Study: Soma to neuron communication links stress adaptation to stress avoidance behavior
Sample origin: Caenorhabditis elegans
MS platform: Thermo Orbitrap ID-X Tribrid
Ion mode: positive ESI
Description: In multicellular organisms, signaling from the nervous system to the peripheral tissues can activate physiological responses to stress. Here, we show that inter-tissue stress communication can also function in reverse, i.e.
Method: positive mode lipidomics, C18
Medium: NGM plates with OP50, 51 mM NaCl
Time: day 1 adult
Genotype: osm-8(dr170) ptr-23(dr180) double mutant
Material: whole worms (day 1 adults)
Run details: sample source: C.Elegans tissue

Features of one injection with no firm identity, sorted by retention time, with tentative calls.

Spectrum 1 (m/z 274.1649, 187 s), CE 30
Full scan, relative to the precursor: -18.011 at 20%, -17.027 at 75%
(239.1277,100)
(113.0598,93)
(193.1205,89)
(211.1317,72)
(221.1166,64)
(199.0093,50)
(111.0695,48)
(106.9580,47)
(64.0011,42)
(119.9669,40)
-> The ion is C13H24NO5+. This scan alone may not settle the call.
Peak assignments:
113.0598 C6H9O2+ (loss of C7H15NO3)
211.1317 C12H19O3+ (loss of CH5NO2)
221.1166 C13H17O3+ (loss of 2 H2O + NH3)
239.1277 C13H19O4+ (loss of H2O + NH3)

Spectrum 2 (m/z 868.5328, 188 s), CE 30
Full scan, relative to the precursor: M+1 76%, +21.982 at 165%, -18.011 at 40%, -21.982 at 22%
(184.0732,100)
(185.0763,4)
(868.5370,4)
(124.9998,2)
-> Best ion formula, uncertain: C46H79NO12P+.
Peak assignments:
184.0732 C5H15NO4P+
868.5370 precursor

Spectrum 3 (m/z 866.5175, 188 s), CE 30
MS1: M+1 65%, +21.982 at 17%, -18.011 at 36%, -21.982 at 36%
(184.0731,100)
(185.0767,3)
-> Best ion formula, uncertain: C46H77NO12P+.
Ranked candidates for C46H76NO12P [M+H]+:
CCC=CCC(O)C=CC=CC=CC=CC(O)C(O)CCCC(=O)OCC(COP(=O)([O-])OCC[N+](C)(C)C)OC(=O)CCCCCCCCc1oc(CCC)c(C)c1C (0.22)
CCC=CCC(O)C=CC=CC=CC=CC(O)C(O)CCCC(=O)OC(COC(=O)CCCCCCCCc1oc(CCC)c(C)c1C)COP(=O)([O-])OCC[N+](C)(C)C (0.20)
none of these (0.58)
Peak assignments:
184.0731 C5H15NO4P+

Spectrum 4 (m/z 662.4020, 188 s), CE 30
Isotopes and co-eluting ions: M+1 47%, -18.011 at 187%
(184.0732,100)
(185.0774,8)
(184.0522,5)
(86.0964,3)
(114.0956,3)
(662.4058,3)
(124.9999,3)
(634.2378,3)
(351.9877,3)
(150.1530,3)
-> C33H61NO10P+; most likely C33H60NO10P as [M+H]+. No structure assigned. Likely class: Glycerophospholipids.
Peak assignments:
184.0732 C5H15NO4P+
662.4058 precursor

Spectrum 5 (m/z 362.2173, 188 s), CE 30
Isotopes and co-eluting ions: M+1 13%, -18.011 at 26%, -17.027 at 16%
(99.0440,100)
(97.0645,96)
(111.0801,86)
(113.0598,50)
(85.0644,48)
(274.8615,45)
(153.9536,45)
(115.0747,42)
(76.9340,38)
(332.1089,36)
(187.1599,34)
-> Best ion formula, uncertain: C17H32NO7+.
Ranked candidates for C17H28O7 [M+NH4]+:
[6-oxo-6-(2-prop-2-enoyloxyethoxy)hexyl] 6-hydroxyhexanoate, C=CC(=O)OCCOC(=O)CCCCCOC(=O)CCCCCO (0.22)
none of these (0.78)
Peak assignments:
85.0644 C5H9O+
97.0645 C6H9O+
99.0440 C5H7O2+
111.0801 C7H11O+
113.0598 C6H9O2+
115.0747 C6H11O2+

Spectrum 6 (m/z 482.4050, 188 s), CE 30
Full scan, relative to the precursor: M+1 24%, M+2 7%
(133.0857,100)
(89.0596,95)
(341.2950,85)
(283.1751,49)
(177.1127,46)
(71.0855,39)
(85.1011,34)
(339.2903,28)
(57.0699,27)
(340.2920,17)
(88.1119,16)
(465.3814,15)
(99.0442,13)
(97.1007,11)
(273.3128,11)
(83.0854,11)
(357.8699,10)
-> [M+NH4]+ of C25H52O7; a weak lead is CCCCCCCCCCCCCOCCOCCOCCOCCOCCOCCO or something close to it. Likely class: Organooxygen compounds.
Ranked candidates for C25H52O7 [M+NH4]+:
CCCCCCCCCCCCCOCCOCCOCCOCCOCCOCCO (0.30)
CCCCCCCCCCCC(C)OCCOCCOCCOCCOCCOCCO (in silico) (0.07)
none of these (0.63)
Peak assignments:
57.0699 C4H9+
71.0855 C5H11+
83.0854 C6H11+
85.1011 C6H13+
97.1007 C7H13+
99.0442 C5H7O2+
283.1751 C12H27O7+ (loss of C13H29N)

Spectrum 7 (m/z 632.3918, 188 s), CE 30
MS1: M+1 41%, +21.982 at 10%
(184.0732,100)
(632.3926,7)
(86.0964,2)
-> A weak lead: PC 24:3;O, C32H58NO9P, [M+H]+.
Peak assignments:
184.0732 C5H15NO4P+
632.3926 precursor

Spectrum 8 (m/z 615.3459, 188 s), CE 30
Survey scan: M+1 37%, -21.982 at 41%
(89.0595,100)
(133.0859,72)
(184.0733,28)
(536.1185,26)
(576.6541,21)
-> By mass alone: 133.0859 C6H13O3+, 89.0595 C4H9O2+.
